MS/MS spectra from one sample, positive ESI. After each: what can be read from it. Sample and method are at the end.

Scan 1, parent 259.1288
70.065 <999> (C4H8N+), 86.060 <438> (C4H8NO+), 111.044 <165> (C6H7O2+), 112.076 <404> (C6H10NO+), 130.086 <155> (C6H12NO2+), 199.108 <229> (C9H15N2O3+ loss of C2H4O2), 202.988 <192>, 212.138 <105>, 223.108 <168> (C11H15N2O3+ loss of 2 H2O), 259.129 <313> (precursor)
ID: Ion C11H19N2O5+, likely [M+H]+ of C11H18N2O5; structure open. Observed at 1.9 min.
Candidates for C11H18N2O5 [M+H]+, with the chance of each: CC(=O)N1CCCC1C(=O)NC(C(=O)O)C(C)O (in silico) (10%); not listed (90%)

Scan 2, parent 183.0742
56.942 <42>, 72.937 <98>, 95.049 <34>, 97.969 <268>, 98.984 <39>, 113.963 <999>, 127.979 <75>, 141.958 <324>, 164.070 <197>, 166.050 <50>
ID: Likely inorganic or metal-containing ion. Observed at 1.9 min.

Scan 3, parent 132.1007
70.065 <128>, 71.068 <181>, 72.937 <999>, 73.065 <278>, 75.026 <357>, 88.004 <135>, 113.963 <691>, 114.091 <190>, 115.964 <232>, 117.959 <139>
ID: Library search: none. No confident formula. Mass differences fit H2O to 114.091. Small ions: 70.065 C4H8N+. Observed at 2.0 min.

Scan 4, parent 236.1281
70.065 <109> (C4H8N+), 81.070 <44> (C6H9+), 89.060 <59>, 95.085 <35> (C7H11+), 167.070 <633> (C9H11O3+ loss of C4H7N), 173.048 <41>, 179.107 <46> (C11H15O2+ loss of C2H3NO), 189.021 <54>, 217.195 <133>, 236.128 <999> (precursor)
ID: Ion C13H18NO3+, likely [M+H]+ of C13H17NO3; structure open. Observed at 2.1 min.
Candidates for C13H17NO3 [M+H]+, with the chance of each: CCCc1oc(C(=O)O)cc1CN1CC=CC1 (in silico) (8%); CCCc1oc(C(=O)O)cc1CN1C=CCC1 (in silico) (3%); not listed (89%)

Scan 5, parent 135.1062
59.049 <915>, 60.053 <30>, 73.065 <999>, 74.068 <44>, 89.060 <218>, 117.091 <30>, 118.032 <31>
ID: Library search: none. No confident formula. Observed at 2.1 min.

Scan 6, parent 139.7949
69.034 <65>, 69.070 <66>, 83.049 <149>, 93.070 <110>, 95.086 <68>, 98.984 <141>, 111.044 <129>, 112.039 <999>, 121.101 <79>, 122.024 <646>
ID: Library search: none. No confident formula. Observed at 2.1 min.

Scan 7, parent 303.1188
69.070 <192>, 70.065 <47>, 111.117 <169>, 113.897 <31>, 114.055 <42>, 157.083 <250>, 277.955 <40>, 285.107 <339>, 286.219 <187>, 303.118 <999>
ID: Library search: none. No confident formula. Mass differences fit H2O to 285.107. Small ions: 114.055 C5H8NO2+, 111.117 C8H15+, 70.065 C4H8N+, 69.070 C5H9+. Observed at 2.1 min.

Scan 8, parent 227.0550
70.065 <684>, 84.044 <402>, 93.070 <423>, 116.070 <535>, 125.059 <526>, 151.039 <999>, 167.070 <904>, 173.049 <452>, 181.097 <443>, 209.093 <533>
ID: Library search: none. No confident formula. Small ions: 93.070 C7H9+, 84.044 C4H6NO+. Observed at 2.1 min.

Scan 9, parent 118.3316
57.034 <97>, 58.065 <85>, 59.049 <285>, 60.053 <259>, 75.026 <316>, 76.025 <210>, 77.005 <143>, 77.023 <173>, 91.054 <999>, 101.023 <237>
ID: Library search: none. No confident formula. Observed at 2.1 min.

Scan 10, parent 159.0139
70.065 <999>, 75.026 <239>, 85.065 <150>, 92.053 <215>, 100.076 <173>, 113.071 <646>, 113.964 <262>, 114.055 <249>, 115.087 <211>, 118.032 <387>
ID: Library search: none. No confident formula. Observed at 2.1 min.

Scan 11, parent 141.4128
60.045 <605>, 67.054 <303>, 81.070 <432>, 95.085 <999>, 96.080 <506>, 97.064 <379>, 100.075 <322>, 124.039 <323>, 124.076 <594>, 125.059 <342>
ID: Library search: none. No confident formula. Observed at 2.1 min.

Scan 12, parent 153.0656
59.049 <434> (C3H7O+ loss of C4H2N2O), 60.053 <31>, 68.050 <184> (C4H6N+ loss of C3H3NO2), 73.065 <80>, 89.060 <34>, 96.044 <57> (C5H6NO+ loss of C2H3NO), 114.055 <999> (C5H8NO2+ loss of C2HN), 115.058 <51>, 125.060 <34>, 153.066 <423> (precursor)
ID: Tentative composition C7H9N2O2+. Observed at 2.1 min.

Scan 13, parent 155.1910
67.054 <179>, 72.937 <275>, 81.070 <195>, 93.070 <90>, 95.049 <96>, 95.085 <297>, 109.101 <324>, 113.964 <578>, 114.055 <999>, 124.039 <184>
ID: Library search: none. No confident formula. Observed at 2.1 min.

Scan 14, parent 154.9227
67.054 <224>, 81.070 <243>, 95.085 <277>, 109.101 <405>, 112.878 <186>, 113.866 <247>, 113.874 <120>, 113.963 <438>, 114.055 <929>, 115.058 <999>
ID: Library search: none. No confident formula. Observed at 2.1 min.

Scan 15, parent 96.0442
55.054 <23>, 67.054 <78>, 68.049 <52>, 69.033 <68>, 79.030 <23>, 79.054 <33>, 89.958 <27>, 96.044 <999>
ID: Ion formula C5H6NO+; adduct and structure open. This ion alone may not settle the call. Observed at 2.2 min.

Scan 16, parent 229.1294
70.065 <128> (C4H8N+), 113.034 <103> (C4H5N2O2+), 115.086 <57> (C5H11N2O+), 127.050 <87> (C5H7N2O2+), 139.050 <65> (C6H7N2O2+ loss of C3H10N2O), 151.039 <60>, 155.081 <999> (C7H11N2O2+ loss of C2H6N2O), 172.108 <68> (C7H14N3O2+ loss of C2H3NO), 183.077 <32>, 198.087 <323> (C8H12N3O3+ loss of CH5N)
ID: Ion C9H17N4O3+, likely [M+H]+ of C9H16N4O3; structure open. Observed at 2.2 min.
Candidates for C9H16N4O3 [M+H]+, with the chance of each: H-Gly-Pro-Gly-NH2, NCC(=O)N1CCCC1C(=O)NCC(N)=O (43%); not listed (57%)

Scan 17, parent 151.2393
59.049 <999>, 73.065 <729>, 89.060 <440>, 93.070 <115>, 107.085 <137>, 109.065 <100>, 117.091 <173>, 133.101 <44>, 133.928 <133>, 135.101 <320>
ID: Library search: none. No confident formula. Observed at 2.2 min.

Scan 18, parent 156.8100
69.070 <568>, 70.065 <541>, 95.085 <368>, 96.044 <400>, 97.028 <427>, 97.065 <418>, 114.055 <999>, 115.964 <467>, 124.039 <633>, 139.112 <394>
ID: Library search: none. No confident formula. Observed at 2.2 min.

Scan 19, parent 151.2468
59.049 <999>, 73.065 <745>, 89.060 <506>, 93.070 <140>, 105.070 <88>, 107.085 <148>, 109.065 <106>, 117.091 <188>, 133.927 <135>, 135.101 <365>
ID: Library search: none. No confident formula. Observed at 2.2 min.

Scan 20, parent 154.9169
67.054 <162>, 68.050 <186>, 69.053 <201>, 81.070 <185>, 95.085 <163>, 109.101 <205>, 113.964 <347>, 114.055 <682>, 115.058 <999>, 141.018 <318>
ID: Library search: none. No confident formula. Observed at 2.2 min.

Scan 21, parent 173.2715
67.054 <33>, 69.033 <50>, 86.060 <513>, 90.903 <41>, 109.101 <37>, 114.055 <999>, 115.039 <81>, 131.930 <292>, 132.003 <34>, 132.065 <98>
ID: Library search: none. No confident formula. Observed at 2.2 min.

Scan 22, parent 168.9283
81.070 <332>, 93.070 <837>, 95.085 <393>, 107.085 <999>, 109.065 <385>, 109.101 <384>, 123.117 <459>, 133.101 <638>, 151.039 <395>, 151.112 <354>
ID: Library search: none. No confident formula. Observed at 2.2 min.

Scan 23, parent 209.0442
59.049 <464>, 73.065 <122>, 74.060 <329>, 84.960 <228>, 93.070 <271> (C7H9+), 121.065 <341> (C8H9O+ loss of C2O4), 125.060 <287> (C7H9O2+ loss of C3O3), 149.059 <540>, 151.039 <999> (C8H7O3+ loss of C2H2O2), 177.055 <291>
ID: Tentative composition C10H9O5+. This ion alone may not settle the call. Observed at 2.2 min.

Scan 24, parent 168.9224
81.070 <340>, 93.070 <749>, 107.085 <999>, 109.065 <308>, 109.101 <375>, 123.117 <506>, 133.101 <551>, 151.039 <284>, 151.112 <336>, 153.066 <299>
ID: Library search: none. No confident formula. Observed at 2.2 min.

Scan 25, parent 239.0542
59.049 <252> (C3H7O+), 70.065 <44>, 89.060 <250>, 95.049 <57> (C6H7O+), 105.033 <999> (C7H5O+), 140.047 <149> (C7H8O3+•), 163.075 <838>, 181.049 <124> (C9H9O4+ loss of C2H2O2), 194.081 <53>, 221.088 <62>
ID: Tentative composition C11H11O6+. Observed at 2.2 min.
Candidates for C11H10O6 [M+H]+, with the chance of each: 2-(benzoyloxy)butanedioic acid, O=C(O)CC(OC(=O)c1ccccc1)C(=O)O (19%); not listed (81%)

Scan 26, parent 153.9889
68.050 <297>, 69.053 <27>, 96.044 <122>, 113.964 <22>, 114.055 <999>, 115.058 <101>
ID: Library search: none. No confident formula. Observed at 2.3 min.

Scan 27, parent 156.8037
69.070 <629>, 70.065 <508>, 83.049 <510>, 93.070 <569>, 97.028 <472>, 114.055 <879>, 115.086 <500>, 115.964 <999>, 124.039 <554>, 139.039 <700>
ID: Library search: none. No confident formula. Observed at 2.3 min.

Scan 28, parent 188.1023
75.026 <264>, 86.060 <390> (C4H8NO+), 102.037 <265>, 114.055 <260> (C5H8NO2+ loss of C2H6N2O), 115.050 <261> (C4H7N2O2+ loss of C3H7NO), 125.096 <194>, 153.066 <999> (C7H9N2O2+ loss of H2O + NH3), 169.097 <316>, 171.076 <588> (C7H11N2O3+ loss of NH3), 173.083 <184>
ID: Ion C7H14N3O3+, likely [M+H]+ of C7H13N3O3; structure open. Observed at 2.3 min.

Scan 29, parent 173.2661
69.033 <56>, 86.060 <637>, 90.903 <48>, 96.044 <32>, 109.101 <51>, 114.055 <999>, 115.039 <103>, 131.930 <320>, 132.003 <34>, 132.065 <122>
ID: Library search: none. No confident formula. Observed at 2.3 min.

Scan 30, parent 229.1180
60.045 <390> (C2H6NO+), 70.065 <324> (C4H8N+), 84.959 <110>, 113.034 <124> (C4H5N2O2+), 155.081 <990> (C7H11N2O2+ loss of C3H6O2), 163.940 <105>, 167.070 <150> (C9H11O3+ loss of CH6N2O), 198.087 <386>, 211.108 <99> (C10H15N2O3+ loss of H2O), 229.118 <999> (precursor)
ID: Tentative composition C10H17N2O4+. Class: Carboxylic acids and derivatives. Observed at 2.4 min.

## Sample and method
Listed for the study as a whole: Aspergillaceae sp., Meruliaceae sp.
Instrument: Q Exactive Plus
Material: unwetted wood shavings
Extract: 50/50 methanol/water
Study: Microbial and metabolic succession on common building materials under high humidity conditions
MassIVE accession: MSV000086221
